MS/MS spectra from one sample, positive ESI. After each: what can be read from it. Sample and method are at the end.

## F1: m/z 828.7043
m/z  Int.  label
531.448  51
533.456  43  C34H61O4+
557.456  59  C36H61O4+
573.487  195  C37H65O4+
630.606  21  C46H78+•
648.631  51
687.633  40
810.678  112
811.676  38  C52H91O6+ (loss of NH3)
828.708  999  C52H94NO6+ (precursor)
What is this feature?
Ion formula probably C52H94NO6+. This scan alone may not settle the call. Estimated probability 0.87. tR 9.6 min.

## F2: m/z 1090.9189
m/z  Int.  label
264.268  20
628.603  120  C42H78NO2+
646.613  137  C42H80NO3+
664.622  21
1072.915  999  C66H122NO9+ (loss of H2O)
1090.919  758  C66H124NO10+ (precursor)
What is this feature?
[M+H]+ of C66H123NO10; a weak lead is CCCCCCC=CCCCCCCCCCC(=O)OC1C(OCC(NC(=O)C(O)CCCCCCCCCCCCCCC=CCCCCCCCC)C(O)C=CCCCCCCCCCCC)OC(CO)C(O)C1O or something close to it. Estimated probability 0.53. tR 9.8 min.
Structure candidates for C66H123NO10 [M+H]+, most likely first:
- CCCCCCC=CCCCCCCCCCC(=O)OC1C(OCC(NC(=O)C(O)CCCCCCCCCCCCC=CCCCCCCCC)C(O)C=CCCCCCCCCCCCCC)OC(CO)C(O)C1O, p=0.30
- CCCCCCC=CCCCCCCCCCC(=O)OC1C(OCC(NC(=O)C(O)CCCCCCCCCCCCCCC=CCCCCCCCC)C(O)C=CCCCCCCCCCCC)OC(CO)C(O)C1O, p=0.05
- not listed, p=0.65

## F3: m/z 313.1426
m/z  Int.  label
65.036  34
91.055  806  C7H7+
149.022  999  C8H5O3+
205.085  409  C12H13O3+
212.099  44
253.208  95
295.215  31
296.202  21
313.146  374
What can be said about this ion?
Likely Benzyl butyl phthalate, CCCCOC(=O)c1ccccc1C(=O)OCc1ccccc1 or a close isomer (C19H20O4, [M+H]+). Estimated probability 0.72. tR 9.8 min.
Structure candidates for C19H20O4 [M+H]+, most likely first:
- Benzyl butyl phthalate, CCCCOC(=O)c1ccccc1C(=O)OCc1ccccc1, p=0.72
- not listed, p=0.28

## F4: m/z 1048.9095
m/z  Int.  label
264.268  62  C18H34N+
586.591  47  C40H76NO+
604.604  98  C40H78NO2+
612.607  37
630.619  107  C42H80NO2+
1030.901  999  C64H120NO8+ (loss of H2O)
1048.912  450  C64H122NO9+ (precursor)
Which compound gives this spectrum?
Ion formula probably C64H122NO9+. Likely class: Sphingolipids. Estimated probability 0.89. tR 9.9 min.

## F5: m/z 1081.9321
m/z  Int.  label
394.404  15  C26H52NO+
602.584  14  C40H76NO2+
635.623  13
884.841  24  C58H110NO4+
1005.894  40  C58H121N2O10+ (loss of C6H4)
1046.896  201  C64H120NO9+ (loss of H2O + NH3)
1063.923  99  C64H123N2O9+ (loss of H2O)
1064.910  138  C64H122NO10+ (loss of NH3)
1070.890  27
1081.933  999  C64H125N2O10+ (precursor)
Identity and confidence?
C64H125N2O10+; most likely C64H121NO10 as [M+NH4]+. No structure assigned. Estimated probability 0.93. tR 9.9 min.
Structure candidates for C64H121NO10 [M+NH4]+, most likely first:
- CCCCCCCCCCCCCC=CC(O)C(COC1OC(CO)C(O)C(O)C1O)NC(=O)CCCCCCCCCC=CCCCCCCCCCCCCCCOC(=O)CCCCCCCCCCCCC, p=0.09
- CCCCCCC=CCCCCCCCCCC(=O)OC1C(OCC(NC(=O)C(O)CCCCCCCCCCCCCCCCCCCC)C(O)C=CCCCCCCCCCCCCC)OC(CO)C(O)C1O, p=0.05
- CCCCCCCCC=CCCCCCCCC(=O)OCCCCCCCCCCCCCCCCCCCCCCCCCC(=O)NC(COC1OC(CO)C(O)C(O)C1O)C(O)C=CCCCCCCCCC, p=0.04
- CCCCCCCCC=CCCCCCCCC(=O)OCCCCCCCCCCCCCCCCCCCCCC(=O)NC(COC1OC(CO)C(O)C(O)C1O)C(O)C=CCCCCCCCCCCCCC (in silico), p=0.04
- CCCCCCCCC=CCCCCCCCC(=O)OCCCCCCCCCCCCCCCCCCCCCCCC(=O)NC(COC1OC(CO)C(O)C(O)C1O)C(O)C=CCCCCCCCCCCC (in silico), p=0.03
- not listed, p=0.75

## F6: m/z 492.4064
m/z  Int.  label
60.083  31
88.116  29
102.127  999  C6H16N+
391.281  21
404.388  102  C27H50NO+ (loss of C3H4O3)
411.087  35
475.290  54
475.459  37
492.406  639  C30H54NO4+ (precursor)
Identity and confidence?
Ion formula probably C30H54NO4+. Estimated probability 0.74. tR 10.1 min.

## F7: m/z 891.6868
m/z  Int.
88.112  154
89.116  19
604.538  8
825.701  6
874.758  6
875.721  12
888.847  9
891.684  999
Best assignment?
Composition C55H96KO6+; not identified further. Another ion of the same compound would help confirm this. tR 10.1 min.

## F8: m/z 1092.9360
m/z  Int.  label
264.268  24
630.615  129  C42H80NO2+
648.625  132  C42H82NO3+
912.880  35
1074.927  999  C66H124NO9+ (loss of H2O)
1092.935  630  C66H126NO10+ (precursor)
Identity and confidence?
C66H126NO10+; most likely C66H125NO10 as [M+H]+. No structure assigned. Likely class: Sphingolipids. Estimated probability 0.99. tR 10.1 min.
Structure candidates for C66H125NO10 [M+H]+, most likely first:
- CCCCCCC=CCCCCCCCCCC(=O)OC1C(OCC(NC(=O)C(O)CCCCCCCCCCCCCCCCCCCCCC)C(O)C=CCCCCCCCCCCCCC)OC(CO)C(O)C1O, p=0.15
- not listed, p=0.85

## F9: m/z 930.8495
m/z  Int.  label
60.081  5
74.097  8
102.128  236
184.072  26  C9H12O4+•
648.626  7
872.710  108
912.876  8
912.914  5
927.865  5
930.841  999  C59H112NO6+ (precursor)
Which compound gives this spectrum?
Ion formula probably C59H112NO6+. This scan alone may not settle the call. Estimated probability 0.80. tR 10.2 min.

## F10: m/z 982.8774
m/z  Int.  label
88.113  136
102.127  999
184.072  117  C9H12O4+•
575.495  79
650.525  84
822.761  98  C55H100NO3+
881.735  73
881.769  110
895.715  123
922.702  133
Identity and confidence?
Ion formula probably C63H116NO6+. Estimated probability 0.83. tR 10.3 min.

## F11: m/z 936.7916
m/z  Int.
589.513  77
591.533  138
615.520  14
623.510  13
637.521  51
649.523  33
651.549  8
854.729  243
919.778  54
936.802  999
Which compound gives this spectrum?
Ion formula probably C60H104NO6+. The selected precursor is its M+2 isotope peak. Estimated probability 0.72. tR 10.4 min.

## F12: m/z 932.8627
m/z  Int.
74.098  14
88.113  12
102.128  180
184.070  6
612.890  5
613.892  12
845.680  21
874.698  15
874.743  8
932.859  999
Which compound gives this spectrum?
Ion formula probably C59H114NO6+. This scan alone may not settle the call. Estimated probability 0.73. tR 10.4 min.

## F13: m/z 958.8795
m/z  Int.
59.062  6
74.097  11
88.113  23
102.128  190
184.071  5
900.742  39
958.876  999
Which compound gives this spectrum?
Ion formula probably C61H116NO6+. Estimated probability 0.59. tR 10.5 min.

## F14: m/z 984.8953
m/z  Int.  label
88.111  12
102.128  143
577.527  12
578.511  11  C36H68NO4+
589.507  13
603.532  12  C39H71O4+
603.556  10  C36H75O6+
883.777  9  C57H103O6+
981.743  9
984.889  999  C63H118NO6+ (precursor)
Which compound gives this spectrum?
Ion formula probably C63H118NO6+. Estimated probability 0.87. tR 10.5 min.

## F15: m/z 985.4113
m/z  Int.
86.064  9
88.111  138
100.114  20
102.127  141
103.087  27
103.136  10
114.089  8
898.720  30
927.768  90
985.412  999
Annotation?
Low-mass fragments fit 103.087 C4H11N2O+, 102.127 C6H16N+, 88.111 C5H14N+. Formula: undetermined. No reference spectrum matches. tR 10.5 min.

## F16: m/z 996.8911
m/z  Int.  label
88.112  133
551.496  7
577.517  9  C37H69O4+
936.792  5
979.679  5
996.890  999  C64H118NO6+ (precursor)
What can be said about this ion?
Ion formula probably C64H118NO6+. This scan alone may not settle the call. Estimated probability 0.88. tR 10.5 min.

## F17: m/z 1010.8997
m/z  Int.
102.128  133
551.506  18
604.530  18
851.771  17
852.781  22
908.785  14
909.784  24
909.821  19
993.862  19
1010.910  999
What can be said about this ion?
Ion formula probably C65H118NO6+. The selected precursor is its M+2 isotope peak. Estimated probability 0.62. tR 10.6 min.

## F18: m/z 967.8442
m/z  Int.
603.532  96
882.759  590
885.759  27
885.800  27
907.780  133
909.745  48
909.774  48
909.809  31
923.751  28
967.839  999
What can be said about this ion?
Ion formula probably C61H111N2O6+. Another ion of the same compound would help confirm this. tR 10.6 min.

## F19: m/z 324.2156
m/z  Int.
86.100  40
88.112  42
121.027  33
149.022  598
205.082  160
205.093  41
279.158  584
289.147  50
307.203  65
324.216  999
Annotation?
Neutral losses: C2H7N to 279.158. Tentative formulas, best first: C18H30NO4+ 0.50. The first would be C18H29NO4 as [M+H]+. If C18H30NO4+: peaks explained: 279.158 C16H23O4+, 149.022 C8H5O3+, 121.027 C7H5O2+, 88.112 C5H14N+. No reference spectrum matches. tR 10.7 min.

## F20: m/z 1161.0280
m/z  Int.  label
262.252  8
264.269  17  C18H34N+
524.278  44
612.609  10
630.618  81
632.635  18
648.637  20
774.539  41
1143.027  363  C72H136NO8+ (loss of H2O)
1161.035  999  C72H138NO9+ (precursor)
Identity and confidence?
C72H138NO9+; most likely C72H137NO9 as [M+H]+. No structure assigned. Estimated probability 0.75. tR 10.8 min.

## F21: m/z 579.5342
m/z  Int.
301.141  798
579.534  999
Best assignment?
Ion formula probably C37H71O4+. tR 10.8 min.

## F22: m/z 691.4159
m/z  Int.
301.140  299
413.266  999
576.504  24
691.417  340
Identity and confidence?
Ion formula probably C40H60NaO8+. This scan alone may not settle the call. Estimated probability 0.89. tR 11.1 min.

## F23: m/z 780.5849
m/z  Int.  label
361.273  19  C23H37O3+
389.304  243  C25H41O3+
392.293  104
507.516  16
535.546  13  C36H71O2+
737.537  12
745.600  10
745.620  31
762.600  15
780.581  999  C45H83NO7P+ (precursor)
What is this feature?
Ion formula probably C45H83NO7P+. This scan alone may not settle the call. Estimated probability 0.83. tR 11.1 min.

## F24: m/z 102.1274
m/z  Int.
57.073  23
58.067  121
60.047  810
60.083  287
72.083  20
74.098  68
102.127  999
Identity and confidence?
Ion formula probably C6H16N+. Possibly formed in the source. tR 11.1 min.

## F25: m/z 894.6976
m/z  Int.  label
579.536  571  C37H71O4+
607.568  999  C39H75O4+
621.580  30
711.632  24
835.626  38
894.695  252  C50H98NNaO8P+ (precursor)
What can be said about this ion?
Probably PC 42:1, C50H98NO8P, as [M+Na]+. Estimated probability 0.71. tR 11.1 min.

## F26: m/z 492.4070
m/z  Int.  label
102.128  999  C6H16N+
404.380  30
492.403  587  C30H54NO4+ (precursor)
What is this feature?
Ion formula probably C30H54NO4+. Estimated probability 0.74. tR 11.2 min.

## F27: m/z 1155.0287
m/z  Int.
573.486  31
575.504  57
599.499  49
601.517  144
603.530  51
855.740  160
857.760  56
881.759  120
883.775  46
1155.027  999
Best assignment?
[M+NH4]+ of C73H132O8; a weak lead is CCCCCC=CCC=CCCCCCCCC(=O)OCC(COC(=O)CCCCCCCC=CCC=CCCCCC)OC(=O)CCCCCC(CCCCCCCCCCC)OC(=O)CCCCCCCCCCCCCCC or something close to it. tR 11.2 min.

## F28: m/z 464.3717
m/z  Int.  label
74.097  538  C4H12N+
223.061  32
301.137  33
341.022  40
382.310  29  C26H40NO+ (loss of C2H10O3)
405.091  21
429.257  31
431.068  22
447.129  80
464.371  999  C28H50NO4+ (precursor)
Which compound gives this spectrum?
Ion formula probably C28H50NO4+. This scan alone may not settle the call. Estimated probability 0.73. tR 11.2 min.

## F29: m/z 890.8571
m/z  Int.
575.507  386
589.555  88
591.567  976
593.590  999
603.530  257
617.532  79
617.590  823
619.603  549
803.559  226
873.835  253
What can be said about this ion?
Ion formula probably C57H112NO5+. This scan alone may not settle the call. tR 11.3 min.

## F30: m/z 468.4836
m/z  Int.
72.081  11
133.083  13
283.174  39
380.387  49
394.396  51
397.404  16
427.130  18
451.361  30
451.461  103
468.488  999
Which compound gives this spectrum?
Low-mass fragments fit 72.081 C4H10N+. Formula: undetermined. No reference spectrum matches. tR 11.4 min.

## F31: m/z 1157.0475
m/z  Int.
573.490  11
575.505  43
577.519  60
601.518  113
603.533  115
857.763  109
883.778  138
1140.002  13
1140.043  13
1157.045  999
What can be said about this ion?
Composition C73H138NO8+; not identified further. tR 11.4 min.

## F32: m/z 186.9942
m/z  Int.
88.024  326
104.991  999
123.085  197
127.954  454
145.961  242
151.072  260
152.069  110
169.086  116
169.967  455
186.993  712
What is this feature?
Neutral losses: NH3 to 169.967. Formula: undetermined. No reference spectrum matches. tR 11.4 min.

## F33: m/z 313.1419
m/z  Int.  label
91.053  599  C7H7+
102.129  33
105.030  71
149.022  999  C8H5O3+
205.083  282
239.067  60
269.034  63
277.210  29
296.191  105
313.140  378  C19H21O4+ (precursor)
What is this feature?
[M+H]+ of C19H20O4; a weak lead is Benzyl butyl phthalate, CCCCOC(=O)c1ccccc1C(=O)OCc1ccccc1 or something close to it. This spectrum alone may not be enough to confirm it. Estimated probability 0.54. tR 11.4 min.
Structure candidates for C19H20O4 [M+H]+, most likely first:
- Benzyl butyl phthalate, CCCCOC(=O)c1ccccc1C(=O)OCc1ccccc1, p=0.54
- not listed, p=0.46

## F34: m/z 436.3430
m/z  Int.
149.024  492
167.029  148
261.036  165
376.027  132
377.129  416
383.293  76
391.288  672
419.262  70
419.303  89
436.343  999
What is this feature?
Composition C26H46NO4+; not identified further. This scan alone may not settle the call. tR 11.4 min.

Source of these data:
Organism: Mus musculus
Sample: material: sciatic nerve; strain: C57BL/6; time: 24 weeks of age; treatment: control diet
Title: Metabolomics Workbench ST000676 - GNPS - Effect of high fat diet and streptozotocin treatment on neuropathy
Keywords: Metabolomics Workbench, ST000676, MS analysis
